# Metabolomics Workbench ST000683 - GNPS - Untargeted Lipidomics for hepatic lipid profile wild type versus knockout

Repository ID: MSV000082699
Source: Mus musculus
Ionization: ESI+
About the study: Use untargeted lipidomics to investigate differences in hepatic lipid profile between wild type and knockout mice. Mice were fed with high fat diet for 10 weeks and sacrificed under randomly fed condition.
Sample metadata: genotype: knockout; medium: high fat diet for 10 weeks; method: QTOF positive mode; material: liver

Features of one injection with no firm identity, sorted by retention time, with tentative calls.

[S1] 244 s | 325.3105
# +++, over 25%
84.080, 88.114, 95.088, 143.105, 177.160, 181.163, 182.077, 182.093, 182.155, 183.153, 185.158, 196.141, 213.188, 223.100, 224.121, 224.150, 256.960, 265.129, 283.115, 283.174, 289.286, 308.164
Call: Small ions: 84.080 C5H10N+. Often a marker: 84.080 (lysine or pipecolate immonium); isomers are possible. Formula: undetermined. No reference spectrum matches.

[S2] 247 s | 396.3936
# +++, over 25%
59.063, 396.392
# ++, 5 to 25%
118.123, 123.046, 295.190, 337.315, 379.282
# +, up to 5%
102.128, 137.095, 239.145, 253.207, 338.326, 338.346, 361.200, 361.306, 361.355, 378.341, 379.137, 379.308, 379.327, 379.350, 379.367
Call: Small ions: 118.123 C6H16NO+, 102.128 C6H16N+. Formula: undetermined. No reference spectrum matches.

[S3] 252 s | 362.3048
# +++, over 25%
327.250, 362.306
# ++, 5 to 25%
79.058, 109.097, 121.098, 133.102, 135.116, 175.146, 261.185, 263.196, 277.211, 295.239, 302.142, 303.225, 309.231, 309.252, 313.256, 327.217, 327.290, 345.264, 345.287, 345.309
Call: Best ion formula, uncertain: C23H40NO2+.

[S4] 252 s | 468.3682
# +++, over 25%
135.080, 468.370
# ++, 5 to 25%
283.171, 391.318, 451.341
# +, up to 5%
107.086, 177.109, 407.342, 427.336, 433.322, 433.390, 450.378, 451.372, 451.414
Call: C27H50NO5+; most likely C27H46O5 as [M+NH4]+. No structure assigned. Estimated probability 0.82.
Peaks:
  468.370: C27H50NO5+ precursor
  451.341: C27H47O5+
  391.318: C25H43O3+
  135.080: C9H11O+

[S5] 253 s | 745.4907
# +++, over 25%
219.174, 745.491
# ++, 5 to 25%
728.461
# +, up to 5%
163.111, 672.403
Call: [M+NH4]+ of C44H61N3O6; best candidate, uncertain: CC(C)(C)c1cc(Cn2c(=O)n(Cc3cc(C(C)(C)C)c(O)c(C(C)(C)C)c3)c(=O)n(Cc3cc(C(C)(C)C)c(O)c(C(C)(C)C)c3)c2=O)ccc1O. Estimated probability 0.67.
Structure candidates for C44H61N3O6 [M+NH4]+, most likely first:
  CC(C)(C)c1cc(Cn2c(=O)n(Cc3cc(C(C)(C)C)c(O)c(C(C)(C)C)c3)c(=O)n(Cc3cc(C(C)(C)C)c(O)c(C(C)(C)C)c3)c2=O)ccc1O (0.67)
  not listed (0.33)
Peaks:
  745.491: C44H65N4O6+ precursor
  728.461: C44H62N3O6+
  219.174: C15H23O+
  163.111: C11H15O+

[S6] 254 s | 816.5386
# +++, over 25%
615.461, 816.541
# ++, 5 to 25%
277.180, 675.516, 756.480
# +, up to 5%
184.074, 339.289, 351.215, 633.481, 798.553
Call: Best ion formula, uncertain: C43H79NO11P+. Estimated probability 0.64.
Structure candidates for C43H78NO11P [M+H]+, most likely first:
  CCCCCCCCC=CCCCCCCCC(=O)OCC(COP(=O)(O)OCCN)OC(=O)CCCC=CCC1C(O)CC(O)C1C=CC(O)CCCCC (0.11)
  CCCCCCCCC=CCCCCCCC=COC(COC(=O)CCCC=CCC1C(O)CC(O)OC1C=CC(O)CCCCC)COP(=O)(O)OCCN (0.05)
  CCCCCCC=CCCCCCCCCCC(=O)OC(COC(=O)CCCCCCC1C(O)CC(=O)C1C=CC(O)CCCCC)COP(=O)(O)OCCN (0.03)
  CCCCCCC=CCCCCCCCCC=COCC(COP(=O)(O)OCCN)OC(=O)CCCCC(=O)CC1C(O)CC(O)C1C=CC(O)CCCCC (0.03)
  not listed (0.78)
Peaks:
  816.541: C43H79NO11P+ precursor
  756.480: C40H71NO10P+
  675.516: C41H71O7+
  277.180: C17H25O3+

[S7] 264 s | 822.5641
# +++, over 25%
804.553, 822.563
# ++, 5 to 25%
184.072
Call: C46H81NO9P+; most likely C46H80NO9P as [M+H]+. No structure assigned. Class: Glycerophospholipids. Estimated probability 0.95.
Peaks:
  822.563: C46H81NO9P+ precursor
  804.553: C46H79NO8P+
  184.072: C5H15NO4P+

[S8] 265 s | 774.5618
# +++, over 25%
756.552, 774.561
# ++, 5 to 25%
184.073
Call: Tentatively the lipid PS O-36:2 (C42H80NO9P, [M+H]+). Estimated probability 0.64.
Peaks:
  774.561: C42H81NO9P+ precursor
  756.552: C42H79NO8P+
  184.073: C5H15NO4P+
